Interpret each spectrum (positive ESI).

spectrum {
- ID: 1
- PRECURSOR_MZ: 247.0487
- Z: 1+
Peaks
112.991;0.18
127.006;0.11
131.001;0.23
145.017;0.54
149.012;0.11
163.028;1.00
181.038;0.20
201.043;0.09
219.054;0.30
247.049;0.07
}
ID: Likely metal adduct ion. RT = 1.3 min

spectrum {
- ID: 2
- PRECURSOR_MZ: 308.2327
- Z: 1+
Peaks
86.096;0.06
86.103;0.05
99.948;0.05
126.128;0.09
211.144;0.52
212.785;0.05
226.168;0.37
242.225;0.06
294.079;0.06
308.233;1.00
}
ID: Ion formula probably C17H30N3O2+. Another ion of the same compound would help confirm this. RT = 3.1 min.
Peaks:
86.096: C5H12N+
126.128: C8H16N+
211.144: C11H19N2O2+ (C6H11N lost)
308.233: C17H30N3O2+ precursor

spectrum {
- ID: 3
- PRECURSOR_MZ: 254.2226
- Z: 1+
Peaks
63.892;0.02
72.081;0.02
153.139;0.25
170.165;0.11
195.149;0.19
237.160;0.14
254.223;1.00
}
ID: Neutral losses: C3H9N to 195.149. Small ions: 170.165 C9H20N3+, 153.139 C9H17N2+, 72.081 C4H10N+. No confident formula. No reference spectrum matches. RT = 3.0 min

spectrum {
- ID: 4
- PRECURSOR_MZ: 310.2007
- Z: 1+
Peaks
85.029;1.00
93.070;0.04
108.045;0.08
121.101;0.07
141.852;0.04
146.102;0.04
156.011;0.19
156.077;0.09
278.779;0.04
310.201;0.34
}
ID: The ion is C17H28NO4+. Class: Fatty Acyls. This scan alone may not settle the call. RT = 3.9 min.
Peaks:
85.029: C4H5O2+
108.045: C6H6NO+
121.101: C9H13+
310.201: C17H28NO4+ precursor

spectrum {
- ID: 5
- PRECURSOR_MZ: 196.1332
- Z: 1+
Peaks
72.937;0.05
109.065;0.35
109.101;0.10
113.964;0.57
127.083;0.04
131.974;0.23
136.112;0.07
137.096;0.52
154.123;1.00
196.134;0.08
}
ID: Ion formula probably C11H18NO2+. RT = 3.3 min.
Peaks:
109.065: C7H9O+ (C4H9NO lost)
109.101: C8H13+ (C3H5NO2 lost)
136.112: C9H14N+ (C2H4O2 lost)
137.096: C9H13O+ (C2H5NO lost)
154.123: C9H16NO+ (C2H2O lost)
196.134: C11H18NO2+ precursor

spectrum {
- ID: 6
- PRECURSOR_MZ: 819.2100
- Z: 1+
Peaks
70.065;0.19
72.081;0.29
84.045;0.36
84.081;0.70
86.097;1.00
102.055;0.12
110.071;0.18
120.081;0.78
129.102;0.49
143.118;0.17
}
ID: Small ions: 143.118 C7H15N2O+, 129.102 C6H13N2O+, 120.081 C8H10N+, 110.071 C5H8N3+, 102.055 C4H8NO2+, 86.097 C5H12N+, 84.081 C5H10N+, 84.045 C4H6NO+, 72.081 C4H10N+, 70.065 C4H8N+. No confident formula. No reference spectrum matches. RT = 4.4 min

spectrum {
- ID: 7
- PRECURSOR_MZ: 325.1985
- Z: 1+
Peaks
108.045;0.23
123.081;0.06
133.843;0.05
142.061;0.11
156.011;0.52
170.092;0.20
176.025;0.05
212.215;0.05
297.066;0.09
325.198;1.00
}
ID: Small ions: 170.092 C7H12N3O2+, 142.061 C5H8N3O2+, 123.081 C8H11O+, 108.045 C6H6NO+. No confident formula. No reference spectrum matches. RT = 4.1 min

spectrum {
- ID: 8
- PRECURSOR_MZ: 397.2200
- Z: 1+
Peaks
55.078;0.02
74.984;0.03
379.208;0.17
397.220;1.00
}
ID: Ion formula probably C19H34NaO7+. This scan alone may not settle the call. RT = 3.8 min.
Peaks:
74.984: C3NaO+
379.208: C19H32NaO6+ (H2O lost)
397.220: C19H34NaO7+ precursor

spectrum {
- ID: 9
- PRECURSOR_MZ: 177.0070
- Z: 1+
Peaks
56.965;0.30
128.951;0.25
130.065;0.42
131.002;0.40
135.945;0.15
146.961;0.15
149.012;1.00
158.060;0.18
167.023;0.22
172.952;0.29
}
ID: Likely metal adduct ion. RT = 0.6 min

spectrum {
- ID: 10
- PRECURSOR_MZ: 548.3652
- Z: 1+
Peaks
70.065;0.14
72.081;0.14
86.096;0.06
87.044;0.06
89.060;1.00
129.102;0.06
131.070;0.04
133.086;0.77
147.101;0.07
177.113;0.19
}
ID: Ion formula probably C24H54NO12+. RT = 3.2 min.
Peaks:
70.065: C4H8N+
72.081: C4H10N+
86.096: C5H12N+
87.044: C4H7O2+
89.060: C4H9O2+
131.070: C6H11O3+
133.086: C6H13O3+
147.101: C7H15O3+
177.113: C8H17O4+

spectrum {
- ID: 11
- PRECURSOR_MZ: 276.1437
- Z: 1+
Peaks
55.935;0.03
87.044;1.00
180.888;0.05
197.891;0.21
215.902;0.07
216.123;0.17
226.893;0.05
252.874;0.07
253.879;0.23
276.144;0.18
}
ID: [M+H]+ of C12H21NO6, probably 2-[bis(2-acetyloxyethyl)amino]ethyl acetate, CC(=O)OCCN(CCOC(C)=O)CCOC(C)=O. RT = 0.6 min.
Peaks:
87.044: C4H7O2+ from *CCOC(C)=O
216.123: C10H18NO4+ from *CCN(CCOC(C)=O)CCOC(C)=O
276.144: C12H22NO6+ precursor
Structure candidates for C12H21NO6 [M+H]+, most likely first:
2-[bis(2-acetyloxyethyl)amino]ethyl acetate, CC(=O)OCCN(CCOC(C)=O)CCOC(C)=O, p=73%
none of these, p=27%

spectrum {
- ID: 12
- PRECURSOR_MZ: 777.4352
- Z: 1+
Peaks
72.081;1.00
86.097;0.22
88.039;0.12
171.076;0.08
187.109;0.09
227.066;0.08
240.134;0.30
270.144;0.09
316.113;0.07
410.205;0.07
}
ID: Small ions: 88.039 C3H6NO2+, 86.097 C5H12N+, 72.081 C4H10N+. No confident formula. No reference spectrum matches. RT = 2.7 min

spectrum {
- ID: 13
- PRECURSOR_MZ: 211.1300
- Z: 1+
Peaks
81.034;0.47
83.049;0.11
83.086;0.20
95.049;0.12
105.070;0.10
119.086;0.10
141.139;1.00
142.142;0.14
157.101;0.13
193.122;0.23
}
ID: Small ions: 141.139 C8H17N2+, 83.086 C6H11+. No confident formula. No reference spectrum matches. RT = 3.5 min

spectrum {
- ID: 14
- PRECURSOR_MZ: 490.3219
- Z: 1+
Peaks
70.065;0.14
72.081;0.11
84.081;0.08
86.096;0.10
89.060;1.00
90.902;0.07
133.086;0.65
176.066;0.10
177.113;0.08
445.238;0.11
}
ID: Ion formula probably C21H48NO11+. RT = 3.0 min.
Peaks:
89.060: C4H9O2+
133.086: C6H13O3+
177.113: C8H17O4+

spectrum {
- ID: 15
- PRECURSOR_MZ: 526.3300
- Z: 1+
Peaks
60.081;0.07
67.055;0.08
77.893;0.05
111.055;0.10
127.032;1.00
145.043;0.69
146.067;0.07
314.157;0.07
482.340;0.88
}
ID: Neutral losses: CO2 to 482.340. Small ions: 111.055 C5H7N2O+, 67.055 C5H7+, 60.081 C3H10N+. Tentative formulas, best first: C27H48N3O5S+ 0.12. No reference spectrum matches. RT = 4.3 min

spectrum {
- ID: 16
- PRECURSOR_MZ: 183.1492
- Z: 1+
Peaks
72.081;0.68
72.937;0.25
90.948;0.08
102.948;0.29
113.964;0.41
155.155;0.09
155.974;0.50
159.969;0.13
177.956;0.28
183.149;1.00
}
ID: Ion formula probably C10H19N2O+. Some main peaks are unassigned, so the spectrum may be mixed. RT = 0.9 min

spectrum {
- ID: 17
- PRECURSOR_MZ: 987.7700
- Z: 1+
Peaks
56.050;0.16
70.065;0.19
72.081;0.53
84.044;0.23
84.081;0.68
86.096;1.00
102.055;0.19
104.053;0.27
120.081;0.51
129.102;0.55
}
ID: Small ions: 129.102 C6H13N2O+, 120.081 C8H10N+, 102.055 C4H8NO2+, 86.096 C5H12N+, 84.081 C5H10N+, 84.044 C4H6NO+, 72.081 C4H10N+, 70.065 C4H8N+, 56.050 C3H6N+. No confident formula. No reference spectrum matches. RT = 4.2 min

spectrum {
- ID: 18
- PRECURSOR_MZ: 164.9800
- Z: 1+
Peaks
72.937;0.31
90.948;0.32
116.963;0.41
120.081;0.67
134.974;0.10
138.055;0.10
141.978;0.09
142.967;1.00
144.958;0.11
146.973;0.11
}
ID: Likely inorganic or metal-containing ion. RT = 1.3 min

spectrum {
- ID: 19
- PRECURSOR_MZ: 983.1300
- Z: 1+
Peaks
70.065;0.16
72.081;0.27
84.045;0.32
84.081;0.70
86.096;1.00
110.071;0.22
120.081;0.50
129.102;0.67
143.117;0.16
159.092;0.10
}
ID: Small ions: 159.092 C10H11N2+, 129.102 C6H13N2O+, 120.081 C8H10N+, 110.071 C5H8N3+, 86.096 C5H12N+, 84.081 C5H10N+, 84.045 C4H6NO+, 72.081 C4H10N+, 70.065 C4H8N+. No confident formula. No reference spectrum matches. RT = 4.4 min

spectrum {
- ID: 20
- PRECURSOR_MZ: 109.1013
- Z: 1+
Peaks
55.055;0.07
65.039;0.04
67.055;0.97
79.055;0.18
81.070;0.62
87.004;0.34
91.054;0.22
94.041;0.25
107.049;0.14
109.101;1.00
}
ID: The ion is C8H13+. This scan alone may not settle the call. RT = 3.3 min.
Peaks:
55.055: C4H7+ (C4H6 lost)
65.039: C5H5+ (C3H8 lost)
67.055: C5H7+ (C3H6 lost)
79.055: C6H7+ (C2H6 lost)
81.070: C6H9+ (C2H4 lost)
109.101: C8H13+ precursor

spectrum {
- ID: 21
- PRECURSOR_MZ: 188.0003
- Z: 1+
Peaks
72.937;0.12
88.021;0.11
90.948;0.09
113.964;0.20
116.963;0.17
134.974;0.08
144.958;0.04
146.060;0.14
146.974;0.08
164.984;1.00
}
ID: Likely inorganic or metal-containing ion. RT = 1.3 min

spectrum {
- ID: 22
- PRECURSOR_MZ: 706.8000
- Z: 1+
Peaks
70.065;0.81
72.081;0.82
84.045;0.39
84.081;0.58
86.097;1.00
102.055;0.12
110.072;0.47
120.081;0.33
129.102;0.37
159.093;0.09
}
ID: Small ions: 129.102 C6H13N2O+, 120.081 C8H10N+, 110.072 C5H8N3+, 102.055 C4H8NO2+, 86.097 C5H12N+, 84.081 C5H10N+, 84.045 C4H6NO+, 72.081 C4H10N+, 70.065 C4H8N+. No confident formula. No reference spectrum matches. RT = 4.5 min

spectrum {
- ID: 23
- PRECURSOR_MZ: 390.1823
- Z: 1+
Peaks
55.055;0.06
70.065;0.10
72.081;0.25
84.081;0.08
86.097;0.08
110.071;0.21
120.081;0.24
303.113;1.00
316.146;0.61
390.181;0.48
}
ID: Small ions: 120.081 C8H10N+, 110.071 C5H8N3+, 86.097 C5H12N+, 84.081 C5H10N+, 72.081 C4H10N+, 70.065 C4H8N+, 55.055 C4H7+. Tentative formulas, best first: C20H25FN3O4+ 0.12; C23H24N3O3+ 0.11. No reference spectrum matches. RT = 2.7 min

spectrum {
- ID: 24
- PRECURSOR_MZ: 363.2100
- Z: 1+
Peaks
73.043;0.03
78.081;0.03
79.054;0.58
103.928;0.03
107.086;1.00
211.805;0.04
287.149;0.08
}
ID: Tentative formulas, best first: C28H27+ 0.60. Under C28H27+: fragment formulas: 107.086 C8H11+, 79.054 C6H7+. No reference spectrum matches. RT = 4.5 min

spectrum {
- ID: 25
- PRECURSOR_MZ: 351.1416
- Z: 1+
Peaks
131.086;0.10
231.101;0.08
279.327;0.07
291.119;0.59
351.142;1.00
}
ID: Ion formula probably C16H24NaO7+. RT = 4.0 min

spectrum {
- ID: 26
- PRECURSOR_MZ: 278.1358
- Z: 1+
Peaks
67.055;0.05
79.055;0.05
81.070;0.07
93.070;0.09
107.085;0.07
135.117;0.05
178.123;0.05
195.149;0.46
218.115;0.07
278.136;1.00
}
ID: Ion formula probably C13H21NNaO4+. This scan alone may not settle the call. RT = 4.4 min.
Peaks:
67.055: C5H7+
79.055: C6H7+
81.070: C6H9+
93.070: C7H9+
107.085: C8H11+
135.117: C10H15+
178.123: C11H16NO+
218.115: C11H17NNaO2+ (C2H4O2 lost)
278.136: C13H21NNaO4+ precursor

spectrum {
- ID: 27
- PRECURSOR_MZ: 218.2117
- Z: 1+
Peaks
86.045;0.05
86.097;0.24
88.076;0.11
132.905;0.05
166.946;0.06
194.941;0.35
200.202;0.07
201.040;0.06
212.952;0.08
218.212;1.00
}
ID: The ion is C12H28NO2+. This scan alone may not settle the call. RT = 3.4 min

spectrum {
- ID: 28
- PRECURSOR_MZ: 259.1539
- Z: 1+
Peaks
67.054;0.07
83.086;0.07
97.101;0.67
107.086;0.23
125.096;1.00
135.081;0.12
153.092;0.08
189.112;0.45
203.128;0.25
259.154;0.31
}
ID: Ion C13H23O5+, likely [M+H]+ of C13H22O5; structure open. RT = 3.8 min.
Peaks:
67.054: C5H7+
83.086: C6H11+
97.101: C7H13+
107.086: C8H11+
125.096: C8H13O+
135.081: C9H11O+
153.092: C9H13O2+
189.112: C9H17O4+ (C4H6O lost)
203.128: C10H19O4+ (C3H4O lost)
259.154: C13H23O5+ precursor
Structure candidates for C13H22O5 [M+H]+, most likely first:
COC(=O)CCCCCCCC(=O)OCC1CO1 (in silico), p=5%
9-[(3-methyloxiran-2-yl)methoxy]-9-oxononanoic acid, CC1OC1COC(=O)CCCCCCCC(=O)O, p=4%
10-(oxiran-2-ylmethoxy)-10-oxodecanoic acid, O=C(O)CCCCCCCCC(=O)OCC1CO1, p=3%
none of these, p=88%

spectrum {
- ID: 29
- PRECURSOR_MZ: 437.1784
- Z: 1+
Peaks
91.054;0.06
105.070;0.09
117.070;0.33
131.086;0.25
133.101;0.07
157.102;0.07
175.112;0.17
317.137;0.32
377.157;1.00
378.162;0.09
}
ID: Neutral losses: C2H4O2 to 377.157. Small ions: 157.102 C12H13+, 133.101 C10H13+, 131.086 C10H11+, 117.070 C9H9+, 105.070 C8H9+, 91.054 C7H7+. Tentative formulas, best first: C15H34O12P+ 0.21. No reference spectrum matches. RT = 4.4 min

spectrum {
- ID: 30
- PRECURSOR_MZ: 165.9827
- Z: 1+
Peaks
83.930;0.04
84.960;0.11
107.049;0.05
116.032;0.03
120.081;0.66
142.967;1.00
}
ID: Likely inorganic or metal-containing ion. RT = 1.0 min

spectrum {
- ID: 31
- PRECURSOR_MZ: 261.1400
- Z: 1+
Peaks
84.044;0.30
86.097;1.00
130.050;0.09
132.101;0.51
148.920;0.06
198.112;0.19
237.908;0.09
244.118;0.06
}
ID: Small ions: 86.097 C5H12N+. No confident formula. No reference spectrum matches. RT = 1.0 min

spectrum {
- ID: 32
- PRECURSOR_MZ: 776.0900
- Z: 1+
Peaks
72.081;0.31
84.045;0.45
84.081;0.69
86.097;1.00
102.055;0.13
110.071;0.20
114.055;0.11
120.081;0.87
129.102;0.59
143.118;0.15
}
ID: Small ions: 143.118 C7H15N2O+, 129.102 C6H13N2O+, 120.081 C8H10N+, 114.055 C5H8NO2+, 110.071 C5H8N3+, 102.055 C4H8NO2+, 86.097 C5H12N+, 84.081 C5H10N+, 84.045 C4H6NO+, 72.081 C4H10N+. No confident formula. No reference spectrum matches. RT = 4.1 min

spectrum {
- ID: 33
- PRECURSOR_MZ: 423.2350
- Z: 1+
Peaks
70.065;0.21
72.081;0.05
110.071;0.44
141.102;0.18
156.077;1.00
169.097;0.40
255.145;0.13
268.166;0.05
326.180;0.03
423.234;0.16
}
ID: Ion C19H31N6O5+, likely [M+H]+ of C19H30N6O5; structure open. Class: Polypeptides. RT = 2.2 min.
Peaks:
70.065: C4H8N+
72.081: C4H10N+
110.071: C5H8N3+
141.102: C7H13N2O+
156.077: C6H10N3O2+
169.097: C8H13N2O2+
255.145: C11H19N4O3+
268.166: C13H22N3O3+
423.234: C19H31N6O5+ precursor
Structure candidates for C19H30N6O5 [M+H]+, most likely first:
CC(NC(=O)C1CCCN1)C(=O)NC(C(=O)NC(Cc1cnc[nH]1)C(=O)O)C(C)C (in silico), p=13%
CC(N)C(=O)N1CCCC1C(=O)NC(C(=O)NC(Cc1cnc[nH]1)C(=O)O)C(C)C (in silico), p=8%
none of these, p=79%

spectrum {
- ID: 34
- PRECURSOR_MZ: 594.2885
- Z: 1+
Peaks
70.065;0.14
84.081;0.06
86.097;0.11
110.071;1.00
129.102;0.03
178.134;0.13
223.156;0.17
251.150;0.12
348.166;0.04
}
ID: Small ions: 110.071 C5H8N3+, 86.097 C5H12N+, 84.081 C5H10N+, 70.065 C4H8N+. No confident formula. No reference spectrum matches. RT = 2.5 min

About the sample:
Source: Mus musculus
Mass spectrometer: Q Exactive
Preparation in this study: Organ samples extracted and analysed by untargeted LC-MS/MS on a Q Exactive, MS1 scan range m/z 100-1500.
Sex: female
Material: trachea
Title: ABX 3D Mouse Plates 22-28
Accession: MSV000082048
